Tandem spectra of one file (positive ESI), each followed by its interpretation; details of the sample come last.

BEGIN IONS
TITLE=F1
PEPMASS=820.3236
179.0703 100 C10H11O3+
109.0652 37 C7H9O+
191.0703 32 C11H11O3+
121.0287 22 C7H5O2+
109.0288 21 C6H5O2+
173.0598 21 C11H9O2+
127.0391 20 C6H7O3+
139.0390 20 C7H7O3+
145.0648 19 C10H9O+
95.0497 18 C6H7O+
END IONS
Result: Best ion formula, uncertain: C36H54NO20+. CE 27.5.

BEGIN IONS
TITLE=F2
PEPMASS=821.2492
109.0288 100 C6H5O2+
177.0547 93 C10H9O3+
153.0183 91 C7H5O4+
289.0706 80 C15H13O6+
287.0550 71 C15H11O6+
209.0809 70 C11H13O4+
107.0496 65 C7H7O+
165.0548 63 C9H9O3+
151.0391 50 C8H7O3+
95.0497 43 C6H7O+
END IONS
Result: Best ion formula, uncertain: C38H45O20+. CE 27.5.

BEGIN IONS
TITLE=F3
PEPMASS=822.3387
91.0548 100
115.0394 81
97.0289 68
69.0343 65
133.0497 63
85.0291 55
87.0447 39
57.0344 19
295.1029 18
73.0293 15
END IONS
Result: By mass alone: 133.0497 C5H9O4+, 115.0394 C5H7O3+, 97.0289 C5H5O2+, 91.0548 C7H7+, 87.0447 C4H7O2+, 85.0291 C4H5O2+. Often a marker: 91.0548 (benzyl or tropylium); isomers are possible. CE 27.5.
